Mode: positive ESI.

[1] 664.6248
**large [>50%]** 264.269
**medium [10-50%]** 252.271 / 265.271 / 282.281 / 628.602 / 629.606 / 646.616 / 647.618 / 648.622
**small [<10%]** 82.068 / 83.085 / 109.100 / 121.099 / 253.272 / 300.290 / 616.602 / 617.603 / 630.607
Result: Tentatively the lipid Cer 42:2;O3 (C42H81NO4, [M+H]+). (p = 0.57). It comes off at 8.7 min.
Annotated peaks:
- 264.269 C18H34N+
- 282.281 C18H36NO+
- 616.602 C41H78NO2+
- 628.602 C42H78NO2+
- 646.616 C42H80NO3+

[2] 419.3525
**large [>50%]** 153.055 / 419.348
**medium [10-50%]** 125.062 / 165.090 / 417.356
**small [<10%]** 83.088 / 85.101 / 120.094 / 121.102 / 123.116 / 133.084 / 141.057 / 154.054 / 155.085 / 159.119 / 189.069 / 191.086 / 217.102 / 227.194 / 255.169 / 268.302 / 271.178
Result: Low-mass fragments fit 155.085 C12H11+, 123.116 C9H15+, 85.101 C6H13+. It comes off at 8.1 min.

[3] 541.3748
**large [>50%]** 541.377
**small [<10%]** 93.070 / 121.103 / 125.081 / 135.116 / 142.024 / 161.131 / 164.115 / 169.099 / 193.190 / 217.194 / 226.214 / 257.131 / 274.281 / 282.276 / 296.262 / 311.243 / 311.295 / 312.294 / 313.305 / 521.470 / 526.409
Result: Low-mass fragments fit 93.070 C7H9+. It comes off at 7.2 min.

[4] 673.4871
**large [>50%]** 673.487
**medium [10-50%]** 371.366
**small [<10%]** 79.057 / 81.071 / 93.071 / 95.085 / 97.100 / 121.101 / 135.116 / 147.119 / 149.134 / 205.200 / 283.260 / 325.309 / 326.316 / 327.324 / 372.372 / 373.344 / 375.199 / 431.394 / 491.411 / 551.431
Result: Low-mass fragments fit 121.101 C9H13+, 95.085 C7H11+, 93.071 C7H9+. It comes off at 6.7 min.

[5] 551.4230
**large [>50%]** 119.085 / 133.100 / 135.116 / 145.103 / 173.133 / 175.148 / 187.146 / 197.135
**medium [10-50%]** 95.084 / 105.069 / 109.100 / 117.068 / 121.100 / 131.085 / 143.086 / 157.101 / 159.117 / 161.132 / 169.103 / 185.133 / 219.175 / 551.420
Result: Tentative composition C40H55O+. A better scan would help confirm this. It comes off at 7.5 min.

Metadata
Source: Homo sapiens
Instrument: maXis
Study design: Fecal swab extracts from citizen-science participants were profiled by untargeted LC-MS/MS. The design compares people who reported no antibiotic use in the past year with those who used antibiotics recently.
Method: RP C18 LC-MS/MS positive, maXis qTOF
Extract: 90% ethanol
Material: feces (swab extract)
Project: AMG 500 antibiotics 09222016
Keywords: Fecal, American Gut, antibiotic
Accession: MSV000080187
